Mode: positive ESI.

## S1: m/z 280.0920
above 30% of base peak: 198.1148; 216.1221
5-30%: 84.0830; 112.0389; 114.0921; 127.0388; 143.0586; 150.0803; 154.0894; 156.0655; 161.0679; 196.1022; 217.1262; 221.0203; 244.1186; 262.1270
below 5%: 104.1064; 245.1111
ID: The ion is C8H20NNaO6P+. This scan alone may not settle the call. Retention time: 19 s.

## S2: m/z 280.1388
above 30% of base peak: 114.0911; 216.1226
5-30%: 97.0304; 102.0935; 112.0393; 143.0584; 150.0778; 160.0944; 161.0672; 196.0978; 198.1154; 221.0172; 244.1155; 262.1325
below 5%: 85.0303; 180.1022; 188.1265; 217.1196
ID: C11H22NO7+; most likely C11H21NO7 as [M+H]+. No structure assigned. This scan alone may not settle the call. Retention time: 20 s.
Peaks:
  216.1226 C10H18NO4+ (CH2O2 + H2O lost)
  196.0978 C10H14NO3+ (CH8O4 lost)
  180.1022 C10H14NO2+
  114.0911 C6H12NO+
  112.0393 C5H6NO2+
Candidates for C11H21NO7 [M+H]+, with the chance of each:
  CC(C)C(NC(C=O)C(O)C(O)C(O)CO)C(=O)O (0.19)
  N-(1-deoxy-fructopyranos-1-yl)-valine betaine, CC(C)C(NCC1(O)OCC(O)C(O)C1O)C(=O)O (0.17)
  CC(C)C(NCC(=O)C(O)C(O)C(O)CO)C(=O)O (0.16)
  N-(1-Deoxy-1-fructosyl)valine, CC(C)C(NCC1(O)OC(CO)C(O)C1O)C(=O)O (0.07)
  other (0.41)

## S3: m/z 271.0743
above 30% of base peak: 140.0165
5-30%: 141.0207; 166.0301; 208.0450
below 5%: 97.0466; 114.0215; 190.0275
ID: [M+H]+ of C11H14N2O4S, probably 3-(Cystein-S-yl)paracetamol, CC(=O)Nc1ccc(O)c(SCC(N)C(=O)O)c1. Class: Carboxylic acids and derivatives. Retention time: 32 s.
Peaks:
  140.0165 C6H6NOS+
Candidates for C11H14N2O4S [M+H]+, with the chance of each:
  3-(Cystein-S-yl)paracetamol, CC(=O)Nc1ccc(O)c(SCC(N)C(=O)O)c1 (0.74)
  other (0.26)

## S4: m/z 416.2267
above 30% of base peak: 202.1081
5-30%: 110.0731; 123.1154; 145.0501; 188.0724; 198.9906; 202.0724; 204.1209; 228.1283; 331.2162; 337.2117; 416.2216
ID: C20H34NO8+; most likely C20H33NO8 as [M+H]+. No structure assigned. This scan alone may not settle the call. Retention time: 174 s.
Peaks:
  202.1081 C9H16NO4+
  145.0501 C6H9O4+
Candidates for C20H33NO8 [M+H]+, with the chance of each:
  COC(=O)CCC(=O)OC1CC(C)(C)N(CCOC(=O)CCC(=O)O)C(C)(C)C1 (in silico) (0.17)
  other (0.83)

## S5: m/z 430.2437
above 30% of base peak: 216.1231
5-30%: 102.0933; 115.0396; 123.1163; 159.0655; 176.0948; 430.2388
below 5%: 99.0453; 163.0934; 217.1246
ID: [M+H]+ of C21H35NO8, probably COC(=O)CCC(=O)OCCN1C(C)(C)CC(OC(=O)CCC(=O)OC)CC1(C)C. Retention time: 202 s.
Peaks:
  430.2388 C21H36NO8+ precursor
  216.1231 C10H18NO4+
  159.0655 C7H11O4+ (*CCOC(=O)CCC(=O)OC)
  123.1163 C9H15+
  115.0396 C5H7O3+ (*C(=O)CCC(=O)OC)
Candidates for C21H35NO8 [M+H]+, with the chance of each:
  COC(=O)CCC(=O)OCCN1C(C)(C)CC(OC(=O)CCC(=O)OC)CC1(C)C (0.78)
  other (0.22)

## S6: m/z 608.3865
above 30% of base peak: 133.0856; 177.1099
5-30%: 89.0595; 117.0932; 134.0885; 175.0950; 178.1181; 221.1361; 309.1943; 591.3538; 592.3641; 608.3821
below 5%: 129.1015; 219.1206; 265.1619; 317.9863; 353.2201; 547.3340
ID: [M+NH4]+ of C26H54O14, probably HO-PEG13-OH, OCCOCCOCCOCCOCCOCCOCCOCCOCCOCCOCCOCCOCCO. This scan alone may not settle the call. Retention time: 203 s.
Peaks:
  608.3821 C26H58NO14+ precursor
  133.0856 C6H13O3+ (*CCOCCOCCO)
  89.0595 C4H9O2+ (*CCOCCO)
Candidates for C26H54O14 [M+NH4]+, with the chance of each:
  HO-PEG13-OH, OCCOCCOCCOCCOCCOCCOCCOCCOCCOCCOCCOCCOCCO (0.79)
  other (0.21)

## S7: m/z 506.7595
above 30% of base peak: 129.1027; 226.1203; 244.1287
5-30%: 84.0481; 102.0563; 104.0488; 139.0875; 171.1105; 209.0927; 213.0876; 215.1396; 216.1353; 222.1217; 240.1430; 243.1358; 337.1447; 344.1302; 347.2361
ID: Low-mass fragments fit 139.0875 C7H11N2O+, 129.1027 C6H13N2O+, 104.0488 C7H6N+. Formula: undetermined. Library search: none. Retention time: 205 s.

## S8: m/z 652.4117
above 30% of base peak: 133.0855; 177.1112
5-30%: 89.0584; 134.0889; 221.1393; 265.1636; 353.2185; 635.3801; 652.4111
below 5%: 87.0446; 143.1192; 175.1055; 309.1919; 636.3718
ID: [M+NH4]+ of C28H58O15, probably HO-PEG14-OH, OCCOCCOCCOCCOCCOCCOCCOCCOCCOCCOCCOCCOCCOCCO. Retention time: 208 s.
Peaks:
  652.4111 C28H62NO15+ precursor
  635.3801 C28H59O15+ (NH3 lost)
  353.2185 C16H33O8+ (*CCOCCOCCOCCOCCOCCOCCOCCO)
  309.1919 C14H29O7+ (*CCOCCOCCOCCOCCOCCOCCO)
  265.1636 C12H25O6+ (*CCOCCOCCOCCOCCOCCO)
  221.1393 C10H21O5+ (*CCOCCOCCOCCOCCO)
  177.1112 C8H17O4+ (*CCOCCOCCOCCO)
  133.0855 C6H13O3+ (*CCOCCOCCO)
  87.0446 C4H7O2+
Candidates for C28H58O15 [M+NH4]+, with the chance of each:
  HO-PEG14-OH, OCCOCCOCCOCCOCCOCCOCCOCCOCCOCCOCCOCCOCCOCCO (0.85)
  other (0.15)

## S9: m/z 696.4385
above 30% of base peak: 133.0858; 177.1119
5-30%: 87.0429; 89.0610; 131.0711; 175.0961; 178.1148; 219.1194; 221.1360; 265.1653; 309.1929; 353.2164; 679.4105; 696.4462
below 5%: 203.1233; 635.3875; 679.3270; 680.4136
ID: Tentatively HO-PEG15-OH, OCCOCCOCCOCCOCCOCCOCCOCCOCCOCCOCCOCCOCCOCCOCCO (C30H62O16, [M+NH4]+). Retention time: 212 s.
Peaks:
  679.4105 C30H63O16+ (NH3 lost)
  635.3875 C28H59O15+ (C2H7NO lost)
  353.2164 C16H33O8+
  265.1653 C12H25O6+
  177.1119 C8H17O4+
  175.0961 C8H15O4+
  133.0858 C6H13O3+
  131.0711 C6H11O3+
  87.0429 C4H7O2+
Candidates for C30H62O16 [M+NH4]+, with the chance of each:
  HO-PEG15-OH, OCCOCCOCCOCCOCCOCCOCCOCCOCCOCCOCCOCCOCCOCCOCCO (0.70)
  other (0.30)

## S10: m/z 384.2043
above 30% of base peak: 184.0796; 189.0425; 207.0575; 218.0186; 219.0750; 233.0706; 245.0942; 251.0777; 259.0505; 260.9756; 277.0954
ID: Tentative composition C23H27N3NaO+. Another ion of the same compound would help confirm this. Much of the strong signal is not assigned to this ion. Retention time: 217 s.

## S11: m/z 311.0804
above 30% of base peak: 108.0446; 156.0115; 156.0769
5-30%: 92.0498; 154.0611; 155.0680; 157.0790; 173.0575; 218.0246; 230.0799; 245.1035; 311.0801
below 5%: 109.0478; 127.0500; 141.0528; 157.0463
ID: [M+H]+ of C12H14N4O4S, probably Sulfadimethoxine, COc1cc(NS(=O)(=O)c2ccc(N)cc2)nc(OC)n1. Retention time: 228 s.
Peaks:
  311.0801 C12H15N4O4S+ precursor
  245.1035 C12H13N4O2+ (H2O2S lost)
  218.0246 C9H6N4OS+•
  173.0575 C9H7N3O+•
  156.0769 C6H10N3O2+ (*Nc1cc(OC)nc(OC)n1)
  156.0115 C6H6NO2S+ (*S(=O)(=O)c1ccc(N)cc1)
  154.0611 C6H8N3O2+ (*Nc1cc(OC)nc(OC)n1)
  108.0446 C6H6NO+
  92.0498 C6H6N+ (*c1ccc(N)cc1)
Candidates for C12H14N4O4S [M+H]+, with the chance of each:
  Sulfadimethoxine, COc1cc(NS(=O)(=O)c2ccc(N)cc2)nc(OC)n1 (0.79)
  sulphamoprine, COc1cc(OC)nc(NS(=O)(=O)c2ccc(N)cc2)n1 (0.09)
  Sulfadoxine, COc1ncnc(NS(=O)(=O)c2ccc(N)cc2)c1OC (0.05)
  other (0.07)

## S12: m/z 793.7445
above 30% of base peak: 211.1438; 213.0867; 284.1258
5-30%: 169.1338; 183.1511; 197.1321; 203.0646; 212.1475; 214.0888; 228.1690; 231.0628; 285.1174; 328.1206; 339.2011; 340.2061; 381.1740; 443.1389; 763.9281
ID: Low-mass fragments fit 169.1338 C9H17N2O+. Formula: undetermined. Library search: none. Retention time: 244 s.

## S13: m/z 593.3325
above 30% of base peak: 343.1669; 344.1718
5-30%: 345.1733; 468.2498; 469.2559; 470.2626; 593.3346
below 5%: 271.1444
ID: C33H45N4O6+; most likely C33H44N4O6 as [M+H]+. No structure assigned. Retention time: 249 s.
Peaks:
  593.3346 C33H45N4O6+ precursor
  470.2626 C26H36N3O5+
  469.2559 C28H37O6+
  344.1718 C19H24N2O4+•
Candidates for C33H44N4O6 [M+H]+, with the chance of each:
  CCC1=C(C)C(Cc2[nH]c(C=C3N=C(CC4NC(=O)C(C)C4CC)C(C)=C3CCC(=O)O)c(CCC(=O)O)c2C)NC1=O (in silico) (0.16)
  other (0.84)

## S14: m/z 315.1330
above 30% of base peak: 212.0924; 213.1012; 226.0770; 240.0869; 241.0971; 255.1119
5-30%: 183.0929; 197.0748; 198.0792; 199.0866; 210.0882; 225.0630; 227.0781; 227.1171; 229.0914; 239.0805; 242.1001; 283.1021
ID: C17H19N2O4+; most likely C17H18N2O4 as [M+H]+. No structure assigned. This scan alone may not settle the call. Retention time: 260 s.
Peaks:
  255.1119 C15H15N2O2+ (C2H4O2 lost)
  241.0971 C14H13N2O2+ (C3H6O2 lost)
  239.0805 C14H11N2O2+ (C3H8O2 lost)
  227.1171 C14H15N2O+ (C3H4O3 lost)
  213.1012 C13H13N2O+
  212.0924 C10H14NO4+
  210.0882 C11H14O4+•
  199.0866 C12H11N2O+
  198.0792 C12H10N2O+•

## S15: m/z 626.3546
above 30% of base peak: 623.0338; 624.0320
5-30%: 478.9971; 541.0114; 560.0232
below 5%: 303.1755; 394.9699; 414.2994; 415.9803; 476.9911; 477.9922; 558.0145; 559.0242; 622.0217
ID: The ion is C32H52NO11+. Much of the strong signal is not assigned to this ion. Retention time: 264 s.

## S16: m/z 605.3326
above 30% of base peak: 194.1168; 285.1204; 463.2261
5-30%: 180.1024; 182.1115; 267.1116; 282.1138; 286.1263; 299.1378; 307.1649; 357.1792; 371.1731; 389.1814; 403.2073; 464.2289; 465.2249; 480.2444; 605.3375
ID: C34H45N4O6+; most likely C34H44N4O6 as [M+H]+. No structure assigned. This scan alone may not settle the call. Retention time: 265 s.
Peaks:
  605.3375 C34H45N4O6+ precursor
  465.2249 C28H33O6+
  463.2261 C32H31O3+
  389.1814 C19H25N4O5+
  357.1792 C20H25N2O4+
  307.1649 C16H23N2O4+
  299.1378 C17H19N2O3+
  282.1138 C17H16NO3+
  267.1116 C16H15N2O2+
  194.1168 C11H16NO2+
  180.1024 C10H14NO2+

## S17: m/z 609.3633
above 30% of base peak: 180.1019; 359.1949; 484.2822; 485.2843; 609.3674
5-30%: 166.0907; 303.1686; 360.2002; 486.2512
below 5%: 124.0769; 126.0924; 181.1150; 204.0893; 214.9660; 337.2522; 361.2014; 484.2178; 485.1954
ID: Tentative composition C34H49N4O6+. This scan alone may not settle the call. Retention time: 270 s.
Peaks:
  609.3674 C34H49N4O6+ precursor
  359.1949 C20H27N2O4+
  303.1686 C17H23N2O3+
  180.1019 C10H14NO2+
Candidates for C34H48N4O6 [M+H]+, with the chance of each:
  CCC1C(=O)NC(C(C)C2=NC(=Cc3[nH]c(CC4NC(=O)C(C)C4CC)c(C)c3CCC(=O)O)C(CCC(=O)O)=C2C)C1C (0.10)
  other (0.90)

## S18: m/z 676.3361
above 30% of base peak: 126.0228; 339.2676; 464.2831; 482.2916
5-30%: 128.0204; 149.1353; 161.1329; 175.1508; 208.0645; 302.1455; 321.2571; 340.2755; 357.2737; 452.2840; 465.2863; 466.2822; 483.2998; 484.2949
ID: C32H54NO12S+; most likely C32H53NO12S as [M+H]+. No structure assigned. Class: Steroids and steroid derivatives. Retention time: 274 s.
Peaks:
  483.2998 C23H47O8S+
  340.2755 C24H36O+•
  339.2676 C24H35O+
  321.2571 C24H33+
  302.1455 C10H24NO9+
  208.0645 C7H14NO4S+
  175.1508 C10H23S+
  161.1329 C12H17+
  126.0228 C2H8NO3S+
Candidates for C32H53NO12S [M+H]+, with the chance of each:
  CC(CCC(=O)NCCS(=O)(=O)O)C1CCC2C3C(O)CC4CC(OC5OC(C(=O)O)C(O)C(O)C5O)CCC4(C)C3CCC12C (in silico) (0.04)
  CC(CCC(=O)NCCS(=O)(=O)O)C1CCC2C3CC(O)C4CC(OC5OC(C(=O)O)C(O)C(O)C5O)CCC4(C)C3CCC12C (0.04)
  CC(CCC(=O)NCCS(=O)(=O)O)C1CCC2C3C(OC4OC(C(=O)O)C(O)C(O)C4O)CC4CC(O)CCC4(C)C3CCC12C (in silico) (0.03)
  other (0.89)

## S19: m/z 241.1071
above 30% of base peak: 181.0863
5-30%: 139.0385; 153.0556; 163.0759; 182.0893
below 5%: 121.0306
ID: Tentatively CMPF, CCCc1oc(CCC(=O)O)c(C(=O)O)c1C (C12H16O5, [M+H]+). Class: Fatty Acyls. Retention time: 279 s.
Peaks:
  181.0863 C10H13O3+ (C2H4O2 lost)
  163.0759 C10H11O2+ (C2H6O3 lost)
  139.0385 C7H7O3+
Candidates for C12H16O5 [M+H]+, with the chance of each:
  CMPF, CCCc1oc(CCC(=O)O)c(C(=O)O)c1C (0.68)
  3-methyl-5-carboxypropyl-2-furanpropanoic acid, Cc1cc(CCCC(=O)O)oc1CCC(=O)O (0.04)
  other (0.28)

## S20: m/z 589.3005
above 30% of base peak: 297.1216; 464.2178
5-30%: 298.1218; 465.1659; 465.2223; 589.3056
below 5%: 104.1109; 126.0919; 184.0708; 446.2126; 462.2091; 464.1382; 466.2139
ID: C33H41N4O6+; most likely C33H40N4O6 as [M+H]+. No structure assigned. Retention time: 283 s.
Peaks:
  589.3056 C33H41N4O6+ precursor
  464.2178 C26H30N3O5+
  446.2126 C31H28NO2+
  298.1218 C21H16NO+
  297.1216 C17H17N2O3+
Candidates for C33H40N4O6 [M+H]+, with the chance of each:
  C=CC1=C(C)C(C=c2[nH]c(=Cc3[nH]c(CC4NC(=O)C(C)C4CC)c(C)c3CCC(=O)O)c(CCC(=O)O)c2C)=NC1=O (0.44)
  other (0.56)

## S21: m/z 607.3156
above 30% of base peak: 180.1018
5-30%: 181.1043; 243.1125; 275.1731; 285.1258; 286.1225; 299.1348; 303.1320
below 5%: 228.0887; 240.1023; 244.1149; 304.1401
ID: Tentative composition C33H43N4O7+. This scan alone may not settle the call. Retention time: 287 s.
Peaks:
  303.1320 C16H19N2O4+
  299.1348 C12H19N4O5+
  286.1225 C20H16NO+
  243.1125 C14H15N2O2+
  180.1018 C10H14NO2+

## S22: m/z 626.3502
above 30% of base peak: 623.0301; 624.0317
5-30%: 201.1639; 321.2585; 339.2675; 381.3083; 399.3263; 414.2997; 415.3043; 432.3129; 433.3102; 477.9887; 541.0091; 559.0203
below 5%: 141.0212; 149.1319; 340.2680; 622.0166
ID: C32H52NO11+; most likely C32H51NO11 as [M+H]+. No structure assigned. Much of the strong signal is not assigned to this ion. Retention time: 289 s.

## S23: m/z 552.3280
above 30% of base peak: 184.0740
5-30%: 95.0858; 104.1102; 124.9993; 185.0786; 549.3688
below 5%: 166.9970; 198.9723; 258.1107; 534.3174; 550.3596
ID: A weak lead: LPC 18:2;O2, C26H50NO9P, [M+H]+. This scan alone may not settle the call. Retention time: 294 s.
Peaks:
  534.3174 C26H49NO8P+ (H2O lost)
  124.9993 C2H6O4P+
  95.0858 C7H11+

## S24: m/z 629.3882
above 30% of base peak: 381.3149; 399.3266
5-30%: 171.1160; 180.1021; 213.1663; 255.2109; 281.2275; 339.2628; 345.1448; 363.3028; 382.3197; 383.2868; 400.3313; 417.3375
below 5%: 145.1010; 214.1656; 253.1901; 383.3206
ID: The ion is C33H57O11+. This scan alone may not settle the call. Much of the strong signal is not assigned to this ion. Retention time: 296 s.

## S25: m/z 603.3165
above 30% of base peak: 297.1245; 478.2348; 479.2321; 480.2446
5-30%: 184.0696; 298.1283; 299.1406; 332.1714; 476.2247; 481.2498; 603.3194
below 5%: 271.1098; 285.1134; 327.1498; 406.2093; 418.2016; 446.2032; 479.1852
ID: C34H43N4O6+; most likely C34H42N4O6 as [M+H]+. No structure assigned. Retention time: 301 s.
Peaks:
  603.3194 C34H43N4O6+ precursor
  479.2321 C31H31N2O3+
  476.2247 C32H30NO3+
  297.1245 C17H17N2O3+

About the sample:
Organism or sample type: Homo sapiens
MS platform: maXis
This injection: material: plasma
Dataset: S aureus infection biomarkers
Keywords: GNPS, Metabolomics, plasma, human
